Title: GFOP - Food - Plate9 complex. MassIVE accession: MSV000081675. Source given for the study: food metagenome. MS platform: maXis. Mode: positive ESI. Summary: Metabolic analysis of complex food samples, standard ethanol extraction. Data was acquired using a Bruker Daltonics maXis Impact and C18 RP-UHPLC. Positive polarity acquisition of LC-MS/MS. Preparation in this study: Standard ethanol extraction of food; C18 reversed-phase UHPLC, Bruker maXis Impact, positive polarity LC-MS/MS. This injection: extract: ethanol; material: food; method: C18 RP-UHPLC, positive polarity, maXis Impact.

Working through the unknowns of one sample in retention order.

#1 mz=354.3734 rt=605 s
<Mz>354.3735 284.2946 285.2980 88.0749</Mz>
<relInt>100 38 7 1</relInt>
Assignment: C23H48NO+; most likely C23H47NO as [M+H]+. No structure assigned. Class: Fatty Acyls.
Candidates for C23H47NO [M+H]+, with the chance of each: amylamine-C18:0, CCCCCCCCCCCCCCCCCC(=O)NCCCCC, p=30%; N-(3-methylbutyl)octadecanamide, CCCCCCCCCCCCCCCCCC(=O)NCCC(C)C, p=14%; CCCCCNC(=O)CCCCCCCCCCCCCCC(C)C (in silico), p=5%; CCCCCCCCCCCCCCCCCC(=O)NCC(C)CC (in silico), p=4%; not listed, p=47%
Peaks: 284.2946 C18H38NO+; 354.3735 C23H48NO+ (precursor)

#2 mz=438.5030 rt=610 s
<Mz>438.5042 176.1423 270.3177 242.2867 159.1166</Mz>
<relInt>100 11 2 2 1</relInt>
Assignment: Tentative composition C30H64N+.

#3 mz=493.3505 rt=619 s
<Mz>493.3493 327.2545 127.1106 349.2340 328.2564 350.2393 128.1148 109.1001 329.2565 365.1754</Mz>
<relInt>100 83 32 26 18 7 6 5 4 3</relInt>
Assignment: Ion formula C27H50NaO6+; adduct and structure open. This scan alone may not settle the call.

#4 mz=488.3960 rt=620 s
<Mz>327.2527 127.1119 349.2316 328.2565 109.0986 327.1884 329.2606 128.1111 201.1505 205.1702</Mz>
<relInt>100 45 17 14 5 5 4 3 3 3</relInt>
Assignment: Tentative composition C27H54NO6+.
Peaks: 127.1119 C8H15O+; 327.2527 C19H35O4+

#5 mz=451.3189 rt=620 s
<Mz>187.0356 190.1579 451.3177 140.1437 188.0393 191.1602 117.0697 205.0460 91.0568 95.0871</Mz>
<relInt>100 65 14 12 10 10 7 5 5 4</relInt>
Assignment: Tentative composition C28H44NaO3+. This ion alone may not settle the call.
Peaks: 117.0697 C9H9+; 187.0356 C9H8NaO3+; 451.3177 C28H44NaO3+ (precursor)

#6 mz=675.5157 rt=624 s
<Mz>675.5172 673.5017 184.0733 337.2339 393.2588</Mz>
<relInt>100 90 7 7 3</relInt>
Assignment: Tentative composition C39H72NaO7+.

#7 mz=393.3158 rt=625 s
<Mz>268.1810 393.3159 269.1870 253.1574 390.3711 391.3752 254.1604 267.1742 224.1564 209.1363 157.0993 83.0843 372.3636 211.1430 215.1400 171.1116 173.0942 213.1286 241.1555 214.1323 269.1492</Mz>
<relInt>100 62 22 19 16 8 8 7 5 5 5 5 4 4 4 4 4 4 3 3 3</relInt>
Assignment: Ranked ion formulas (unconfirmed): C28H41O+, score 0.43.

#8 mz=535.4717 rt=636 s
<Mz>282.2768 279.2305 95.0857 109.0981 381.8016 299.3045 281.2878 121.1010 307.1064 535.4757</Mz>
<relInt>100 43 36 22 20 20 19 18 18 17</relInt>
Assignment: Fragments with one fitting formula: 121.1010 C9H13+, 95.0857 C7H11+.

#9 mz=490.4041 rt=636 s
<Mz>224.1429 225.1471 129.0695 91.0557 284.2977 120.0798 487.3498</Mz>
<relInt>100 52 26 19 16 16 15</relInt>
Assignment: Fragments with one fitting formula: 129.0695 C10H9+, 120.0798 C8H10N+. Commonly read as 120.0798 (phenylalanine immonium), though other structures fit.

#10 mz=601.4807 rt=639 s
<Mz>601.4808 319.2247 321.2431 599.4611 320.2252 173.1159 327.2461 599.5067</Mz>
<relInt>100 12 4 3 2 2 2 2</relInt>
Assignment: C36H66NaO5+; most likely C36H66O5 as [M+Na]+. No structure assigned.
Candidates for C36H66O5 [M+Na]+, with the chance of each: CCCCCCC(O)CC=CCCCCCCCC(=O)OC(=O)CCCCCCCC=CCC(O)CCCCCC, p=23%; CCCCCCC(O)CC=CCCCCCCCC(=O)OC(CC=CCCCCCCCC(=O)O)CCCCCC, p=10%; CCCCCCC(CC=CCCCCCCCC(=O)O)OC(CC=CCCCCCCCC(=O)O)CCCCCC, p=6%; CCCCCC=CCC(CCCCCCCCC(=O)O)OC(CC=CCCCCC)CCCCCCCCC(=O)O, p=5%; 10-[(Z)-10-hydroxyoctadec-12-enoyl]oxyoctadec-12-enoic acid, CCCCCC=CCC(O)CCCCCCCCC(=O)OC(CC=CCCCCC)CCCCCCCCC(=O)O, p=5%; not listed, p=51%
Peaks: 173.1159 C9H17O3+; 601.4808 C36H66NaO5+ (precursor)

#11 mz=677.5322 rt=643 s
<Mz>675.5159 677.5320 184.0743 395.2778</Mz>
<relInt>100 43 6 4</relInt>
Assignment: Reads as inorganic or metal-containing ion.

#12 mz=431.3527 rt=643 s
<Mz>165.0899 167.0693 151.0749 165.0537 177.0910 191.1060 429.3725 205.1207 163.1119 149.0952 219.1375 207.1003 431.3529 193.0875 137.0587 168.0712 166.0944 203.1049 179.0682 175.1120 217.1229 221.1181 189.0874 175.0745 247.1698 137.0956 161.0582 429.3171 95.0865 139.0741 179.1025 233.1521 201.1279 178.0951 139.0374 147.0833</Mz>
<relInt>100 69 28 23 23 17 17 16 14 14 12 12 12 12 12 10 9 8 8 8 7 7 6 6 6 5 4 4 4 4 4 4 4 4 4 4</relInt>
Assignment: Tentative composition C28H47O3+. This scan alone may not settle the call.
Candidates for C28H46O3 [M+H]+, with the chance of each: CC1=C(C)C2=C(CCC(C)(CCCC(C)CCCC(C)CCCC(C)C)O2)C(=O)C1=O, p=7%; CC(=CCC1=C(O)C(C)=C(C)C(=O)C1=O)CCCC(C)CCCC(C)CCCC(C)C, p=4%; Cc1c(O)cc2c(c1C)OC(C)(CCCC(C)CCCC(C)CCCC(C)C)CC2=O, p=3%; not listed, p=86%
Peaks: 137.0587 C8H9O2+; 137.0956 C9H13O+; 139.0741 C8H11O2+; 149.0952 C10H13O+; 151.0749 C9H11O2+; 161.0582 C10H9O2+; 163.1119 C11H15O+; 165.0537 C9H9O3+; 165.0899 C10H13O2+; 167.0693 C9H11O3+; 175.0745 C11H11O2+; 175.1120 C12H15O+; 177.0910 C11H13O2+; 191.1060 C12H15O2+; 203.1049 C13H15O2+; 205.1207 C13H17O2+; 207.1003 C12H15O3+; 219.1375 C14H19O2+; 233.1521 C15H21O2+; 431.3529 C28H47O3+ (precursor)

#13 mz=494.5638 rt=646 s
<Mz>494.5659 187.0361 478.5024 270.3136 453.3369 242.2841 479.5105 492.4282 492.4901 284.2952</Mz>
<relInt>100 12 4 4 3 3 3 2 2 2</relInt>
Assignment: Tentative composition C34H72N+. This scan alone may not settle the call.

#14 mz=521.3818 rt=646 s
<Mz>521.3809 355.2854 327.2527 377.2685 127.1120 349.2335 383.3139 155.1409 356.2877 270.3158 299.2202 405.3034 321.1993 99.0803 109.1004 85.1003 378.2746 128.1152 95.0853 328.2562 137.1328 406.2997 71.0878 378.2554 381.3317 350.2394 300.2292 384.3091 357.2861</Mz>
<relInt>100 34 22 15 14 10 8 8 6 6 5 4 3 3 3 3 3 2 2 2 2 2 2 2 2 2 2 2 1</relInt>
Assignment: Ion formula C29H54NaO6+; adduct and structure open. This scan alone may not settle the call.

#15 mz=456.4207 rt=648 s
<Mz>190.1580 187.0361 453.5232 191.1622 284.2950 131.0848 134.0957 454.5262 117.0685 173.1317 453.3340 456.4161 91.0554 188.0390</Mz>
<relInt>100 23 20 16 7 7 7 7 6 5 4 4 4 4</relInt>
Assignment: Ranked ion formulas (unconfirmed): C31H54NO+, score 0.73. Top candidate: [M+H]+ of C31H53NO. If C31H54NO+: main product ions: 284.2950 C18H38NO+, 190.1580 C13H20N+, 173.1317 C13H17+, 134.0957 C9H12N+, 131.0848 C10H11+, 117.0685 C9H9+.

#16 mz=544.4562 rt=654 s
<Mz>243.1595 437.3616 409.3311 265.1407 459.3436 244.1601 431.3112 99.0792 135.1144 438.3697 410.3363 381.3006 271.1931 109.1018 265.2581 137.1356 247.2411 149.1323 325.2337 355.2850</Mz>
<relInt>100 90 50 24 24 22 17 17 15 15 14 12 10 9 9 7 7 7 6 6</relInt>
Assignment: Tentative composition C31H62NO6+. Much of the strong signal is not assigned to this ion.
